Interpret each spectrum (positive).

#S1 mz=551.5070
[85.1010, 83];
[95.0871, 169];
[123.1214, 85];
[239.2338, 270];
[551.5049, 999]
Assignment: Ion formula C35H67O4+; adduct and structure open. This scan alone may not settle the call. Observed at 10.4 min.

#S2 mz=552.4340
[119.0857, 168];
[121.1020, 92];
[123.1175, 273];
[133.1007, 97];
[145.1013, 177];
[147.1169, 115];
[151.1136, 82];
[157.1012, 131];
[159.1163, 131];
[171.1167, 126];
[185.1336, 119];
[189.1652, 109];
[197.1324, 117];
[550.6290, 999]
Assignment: Small ions: 171.1167 C13H15+, 159.1163 C12H15+, 157.1012 C12H13+, 147.1169 C11H15+, 145.1013 C11H13+, 133.1007 C10H13+, 123.1175 C9H15+, 121.1020 C9H13+, 119.0857 C9H11+. Observed at 13.0 min.

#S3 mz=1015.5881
[129.0542, 42] = C6H9O3+;
[141.0189, 94] = C6H5O4+;
[147.0651, 75] = C6H11O4+;
[159.0283, 52] = C6H7O5+;
[203.1781, 52] = C15H23+;
[217.1962, 54] = C16H25+;
[405.3517, 215] = C30H45+;
[406.3559, 84];
[423.3631, 999] = C30H47O+;
[424.3661, 339];
[425.3667, 51];
[581.3874, 44];
[599.3951, 152] = C36H55O7+;
[600.3961, 51]
Assignment: Ion formula probably C52H87O19+. Class: Prenol lipids. Observed at 7.2 min.

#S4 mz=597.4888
[93.0702, 149] = C7H9+;
[95.0867, 177] = C7H11+;
[107.0860, 103] = C8H11+;
[109.1012, 126] = C8H13+;
[121.1008, 216] = C9H13+;
[133.1028, 115];
[135.1185, 172];
[147.1190, 104];
[149.1333, 97] = C11H17+;
[161.1321, 91] = C12H17+;
[261.2226, 94] = C18H29O+;
[263.2382, 98] = C18H31O+;
[595.4758, 170];
[597.4877, 999] = C39H65O4+ precursor
Assignment: Ion formula probably C39H65O4+. Observed at 13.1 min.

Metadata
Source given for the study: food metagenome
Mass spectrometer: maXis
Material: Beans_dry_cooked_NS_as_to_type_and_as_to_fat_added_in_cooking
Food category: food_source_plant
Setting: solid material, frozen
Method: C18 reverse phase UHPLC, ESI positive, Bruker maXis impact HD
Extract: ethanol-water (19:1)
Project: GFOP - Food - Beverage - Data set 1
Keywords: GFOP, Food, Beverage, FoodOmics, untargeted metabolomics
